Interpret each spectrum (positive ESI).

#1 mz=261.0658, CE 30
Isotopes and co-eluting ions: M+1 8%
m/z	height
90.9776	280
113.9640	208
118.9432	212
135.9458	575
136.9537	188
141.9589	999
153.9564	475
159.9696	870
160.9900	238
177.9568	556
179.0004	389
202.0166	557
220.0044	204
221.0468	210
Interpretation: Likely iron adduct ion: FeC9H19NO4+. Estimated probability 0.83. RT 2260 s.

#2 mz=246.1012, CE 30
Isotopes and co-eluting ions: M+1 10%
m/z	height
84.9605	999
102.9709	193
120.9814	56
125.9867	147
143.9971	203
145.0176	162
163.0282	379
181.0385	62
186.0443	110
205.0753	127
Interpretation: Likely calcium adduct ion: CaC9H20NO4+. Estimated probability 0.85. RT 2262 s.

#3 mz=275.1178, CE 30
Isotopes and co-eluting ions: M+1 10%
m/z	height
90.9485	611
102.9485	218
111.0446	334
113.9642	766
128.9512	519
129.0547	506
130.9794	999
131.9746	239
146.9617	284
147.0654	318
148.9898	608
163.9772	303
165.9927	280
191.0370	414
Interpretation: Likely iron adduct ion: FeC11H25NO3+. Estimated probability 0.91. RT 2262 s.

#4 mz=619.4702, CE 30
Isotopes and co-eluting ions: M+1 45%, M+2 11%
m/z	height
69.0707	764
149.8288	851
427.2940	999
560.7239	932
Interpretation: The ion is C36H68KO5+. This ion alone may not settle the call. Much of the strong signal is not assigned to this ion. RT 2264 s.

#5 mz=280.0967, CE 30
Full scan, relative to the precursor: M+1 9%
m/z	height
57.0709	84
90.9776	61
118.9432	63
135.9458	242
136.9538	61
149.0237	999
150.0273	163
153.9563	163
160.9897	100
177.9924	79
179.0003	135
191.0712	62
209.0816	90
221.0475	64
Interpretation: Formula candidates: C17H14NO3+, score 0.50. RT 2266 s.

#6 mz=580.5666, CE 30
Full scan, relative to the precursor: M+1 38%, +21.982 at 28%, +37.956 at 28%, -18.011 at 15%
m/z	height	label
210.2223	103	C14H28N+
222.2219	999	C15H28N+
223.2257	116
240.2328	132	C15H30NO+
261.7204	44
344.7825	47
393.4183	54
Interpretation: A weak lead: Cer 37:1;O2, C37H73NO3, [M+H]+. Estimated probability 0.55. RT 2266 s.

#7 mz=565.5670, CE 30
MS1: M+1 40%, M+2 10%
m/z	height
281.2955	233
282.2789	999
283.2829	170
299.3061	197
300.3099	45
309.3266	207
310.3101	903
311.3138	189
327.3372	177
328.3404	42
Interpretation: The ion is C36H73N2O2+. RT 2266 s.

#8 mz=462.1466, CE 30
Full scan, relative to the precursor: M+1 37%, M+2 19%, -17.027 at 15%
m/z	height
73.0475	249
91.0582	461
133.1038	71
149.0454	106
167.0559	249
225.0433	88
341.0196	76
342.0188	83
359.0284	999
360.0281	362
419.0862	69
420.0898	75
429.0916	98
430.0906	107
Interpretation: Likely siloxane background ion. Estimated probability 0.95. RT 2268 s.

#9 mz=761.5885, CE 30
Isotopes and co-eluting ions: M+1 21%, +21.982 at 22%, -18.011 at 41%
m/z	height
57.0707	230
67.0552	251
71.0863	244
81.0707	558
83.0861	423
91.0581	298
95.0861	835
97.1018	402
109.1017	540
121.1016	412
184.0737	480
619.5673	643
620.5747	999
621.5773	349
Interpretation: The ion is C42H83NO8P+. What was isolated is the M+1 isotope of that ion. Estimated probability 0.92. RT 2270 s.

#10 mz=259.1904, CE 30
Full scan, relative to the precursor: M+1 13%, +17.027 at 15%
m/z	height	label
57.0707	229	C4H9+
101.0603	602	C5H9O2+
111.0447	751	C6H7O2+
113.0604	184	C6H9O2+
117.0230	159
122.9252	281
129.0550	999	C6H9O3+
135.0331	425
147.0654	600	C6H11O4+
158.0491	158
171.1024	157	C9H15O3+ (loss of C5H12O)
174.9848	346
175.0652	130
177.0802	198
Interpretation: Tentatively dibutyladipate, CCCCOC(=O)CCCCC(=O)OCCCC (C14H26O4, [M+H]+). Estimated probability 0.54. RT 2270 s.
Ranked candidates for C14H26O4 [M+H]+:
  dibutyladipate, CCCCOC(=O)CCCCC(=O)OCCCC, p=0.54
  Diisobutyl adipate, CC(C)COC(=O)CCCCC(=O)OCC(C)C, p=0.19
  other, p=0.27

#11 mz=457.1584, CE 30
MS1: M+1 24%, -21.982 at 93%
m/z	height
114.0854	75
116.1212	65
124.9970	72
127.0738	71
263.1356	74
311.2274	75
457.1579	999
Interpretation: Best ion formula, uncertain: C21H26N2NaO8+. This ion alone may not settle the call. RT 2270 s.

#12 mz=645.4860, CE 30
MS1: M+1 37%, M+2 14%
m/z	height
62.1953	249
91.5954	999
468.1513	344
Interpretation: The ion is C38H70KO5+. This ion alone may not settle the call. Much of the strong signal is not assigned to this ion. RT 2272 s.

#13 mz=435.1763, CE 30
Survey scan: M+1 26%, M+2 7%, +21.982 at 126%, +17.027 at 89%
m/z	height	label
57.0343	308	C3H5O+
75.0449	461	C3H7O2+
93.0554	999	C3H9O3+
103.0704	122
106.0659	204	C7H8N+
132.0449	434	C8H6NO+
Interpretation: Best ion formula, uncertain: C21H27N2O8+. Estimated probability 0.63. RT 2273 s.
Ranked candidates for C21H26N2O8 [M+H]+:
  O=C(Nc1ccc(Cc2ccc(NC(=O)OCC(O)CO)cc2)cc1)OCC(O)CO (in silico), p=0.18
  other, p=0.82

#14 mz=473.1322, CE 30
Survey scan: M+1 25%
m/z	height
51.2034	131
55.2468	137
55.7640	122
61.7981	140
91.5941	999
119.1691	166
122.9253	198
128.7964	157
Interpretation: The ion is C21H26KN2O8+. This ion alone may not settle the call. Much of the strong signal is not assigned to this ion. RT 2274 s.

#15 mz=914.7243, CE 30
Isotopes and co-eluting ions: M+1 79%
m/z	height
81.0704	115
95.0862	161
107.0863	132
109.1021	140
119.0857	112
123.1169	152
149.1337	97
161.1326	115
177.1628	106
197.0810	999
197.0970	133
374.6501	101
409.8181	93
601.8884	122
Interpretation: Not annotated. RT 2275 s.

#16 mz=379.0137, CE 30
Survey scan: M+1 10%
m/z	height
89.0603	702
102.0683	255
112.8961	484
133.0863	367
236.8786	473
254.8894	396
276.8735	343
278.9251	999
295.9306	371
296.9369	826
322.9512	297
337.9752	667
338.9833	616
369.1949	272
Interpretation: Likely inorganic or metal-containing ion. Estimated probability 0.80. RT 2281 s.

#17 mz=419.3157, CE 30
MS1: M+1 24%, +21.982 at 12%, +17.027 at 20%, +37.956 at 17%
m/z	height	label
57.0708	392	C4H9+
71.0864	770	C5H11+
85.1021	295	C6H13+
149.0235	999	C8H5O3+
259.0397	131
305.7573	134
402.2765	131
Interpretation: C26H43O4+; most likely C26H42O4 as [M+H]+. No structure assigned. Class: Benzene and substituted derivatives. Estimated probability 0.97. RT 2282 s.
Ranked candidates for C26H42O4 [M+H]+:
  Diisononyl phthalate, CC(C)CCCCCCOC(=O)c1ccccc1C(=O)OCCCCCCC(C)C, p=0.30
  Bis(3,5,5-trimethylhexyl) phthalate, CC(CCOC(=O)c1ccccc1C(=O)OCCC(C)CC(C)(C)C)CC(C)(C)C, p=0.05
  bis(2,4-dimethylheptyl) benzene-1,2-dicarboxylate, CCCC(C)CC(C)COC(=O)c1ccccc1C(=O)OCC(C)CC(C)CCC, p=0.03
  other, p=0.62

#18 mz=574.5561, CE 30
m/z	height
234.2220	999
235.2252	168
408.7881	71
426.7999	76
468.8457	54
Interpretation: Formula candidates: C38H72NO2+, score 0.39. The spectrum may be mixed. RT 2289 s.

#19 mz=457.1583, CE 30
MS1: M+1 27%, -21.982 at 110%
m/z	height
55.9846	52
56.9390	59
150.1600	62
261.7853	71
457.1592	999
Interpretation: Best ion formula, uncertain: C21H26N2NaO8+. This ion alone may not settle the call. RT 2291 s.

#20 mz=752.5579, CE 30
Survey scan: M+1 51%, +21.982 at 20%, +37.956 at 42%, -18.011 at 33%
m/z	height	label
67.0549	172	C5H7+
69.0709	170	C5H9+
74.8985	156
81.0708	276	C6H9+
109.1016	346	C8H13+
120.9666	859
145.9984	229	C2H6NNaO3P+
159.8764	154
164.0085	999	C2H8NNaO4P+
307.3007	205	C21H39O+
441.2397	276	C21H39NaO6P+
499.3914	183
550.0231	221
709.5209	241
Interpretation: C41H80NNaO7P+; most likely C41H80NO7P as [M+Na]+. No structure assigned. Estimated probability 0.82. RT 2291 s.

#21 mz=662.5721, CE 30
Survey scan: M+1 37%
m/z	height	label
57.0708	141	C4H9+
67.0551	182	C5H7+
69.0708	160	C5H9+
71.0863	144	C5H11+
81.0706	166	C6H9+
95.0861	180	C7H11+
109.1016	228	C8H13+
121.1014	316	C9H13+
261.8092	130
271.2438	165	C20H31+
339.2893	999
340.2924	307
363.2911	215	C23H39O3+
596.4296	141
Interpretation: The ion is C41H76NO5+. A better scan would help confirm this. Estimated probability 0.98. RT 2293 s.

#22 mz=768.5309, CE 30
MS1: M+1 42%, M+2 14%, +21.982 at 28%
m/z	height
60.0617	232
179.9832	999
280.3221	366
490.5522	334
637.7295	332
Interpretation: Best ion formula, uncertain: C41H80KNO7P+. This ion alone may not settle the call. RT 2293 s.

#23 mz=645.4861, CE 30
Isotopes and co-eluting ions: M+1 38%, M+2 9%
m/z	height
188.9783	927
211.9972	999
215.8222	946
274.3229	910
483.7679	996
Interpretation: The ion is C38H70KO5+. This ion alone may not settle the call. Much of the strong signal is not assigned to this ion. RT 2297 s.

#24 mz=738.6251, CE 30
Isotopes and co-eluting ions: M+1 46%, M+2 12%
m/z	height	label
57.0709	340	C4H9+
67.0551	432	C5H7+
71.0862	265	C5H11+
81.0705	271	C6H9+
95.0860	340	C7H11+
109.1019	999	C8H13+
110.1050	213
173.1172	246	C9H17O3+
439.3446	286
440.3450	502
441.3491	212
494.3954	204
550.4908	348
551.4940	307
Interpretation: The ion is C44H84NO7+. Class: Glycerolipids. A better scan would help confirm this. Estimated probability 0.93. RT 2303 s.

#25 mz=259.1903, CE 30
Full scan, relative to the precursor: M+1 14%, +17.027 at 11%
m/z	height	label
57.0709	283	C4H9+
101.0603	684	C5H9O2+
111.0448	699	C6H7O2+
113.0603	159	C6H9O2+
117.0227	202
122.9249	204
129.0552	999	C6H9O3+
135.0327	278
147.0656	559	C6H11O4+
171.1023	181	C9H15O3+ (loss of C5H12O)
174.9855	280
175.0649	191
177.0806	179
185.1168	102	C10H17O3+ (loss of C4H10O)
Interpretation: Tentatively dibutyladipate, CCCCOC(=O)CCCCC(=O)OCCCC (C14H26O4, [M+H]+). Estimated probability 0.54. RT 2305 s.
Ranked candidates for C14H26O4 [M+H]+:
  dibutyladipate, CCCCOC(=O)CCCCC(=O)OCCCC, p=0.54
  Diisobutyl adipate, CC(C)COC(=O)CCCCC(=O)OCC(C)C, p=0.19
  other, p=0.27

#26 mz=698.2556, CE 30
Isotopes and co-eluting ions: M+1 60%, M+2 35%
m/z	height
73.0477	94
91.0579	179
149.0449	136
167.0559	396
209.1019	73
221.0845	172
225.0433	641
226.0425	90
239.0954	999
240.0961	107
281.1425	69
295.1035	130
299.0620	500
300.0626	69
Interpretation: Likely siloxane background ion. Estimated probability 0.95. RT 2307 s.

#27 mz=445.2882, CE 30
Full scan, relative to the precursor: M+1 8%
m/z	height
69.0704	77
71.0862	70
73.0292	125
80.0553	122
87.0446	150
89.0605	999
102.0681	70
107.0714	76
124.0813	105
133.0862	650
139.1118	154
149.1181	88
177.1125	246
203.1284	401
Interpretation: No annotation. RT 2307 s.

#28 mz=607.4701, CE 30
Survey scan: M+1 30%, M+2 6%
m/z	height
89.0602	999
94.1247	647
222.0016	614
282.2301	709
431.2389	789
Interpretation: The ion is C35H68KO5+. This ion alone may not settle the call. Much of the strong signal is not assigned to this ion. RT 2310 s.

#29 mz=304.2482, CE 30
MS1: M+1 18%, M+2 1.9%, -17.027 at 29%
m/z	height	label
69.0707	290	C5H9+
111.1175	999	C8H15+
112.1207	78
199.1696	62	C12H23O2+
Interpretation: [M+NH4]+ of C16H30O4, probably 2,2,4-Trimethyl-1,3-pentadienol diisobutyrate, CC(C)C(=O)OCC(C)(C)C(OC(=O)C(C)C)C(C)C. Estimated probability 0.87. RT 2315 s.
Ranked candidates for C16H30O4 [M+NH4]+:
  2,2,4-Trimethyl-1,3-pentadienol diisobutyrate, CC(C)C(=O)OCC(C)(C)C(OC(=O)C(C)C)C(C)C, p=0.87
  (3-butanoyloxy-2,2,4-trimethylpentyl) butanoate, CCCC(=O)OCC(C)(C)C(OC(=O)CCC)C(C)C, p=0.04
  other, p=0.09

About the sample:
Study organism: Reticulitermes speratus
MS platform: Q Exactive
Sample: sex: female; organism: Reticulitermes speratus; isolate: SQMC_MT552; tissue: Secondary queen midgut content
Accession: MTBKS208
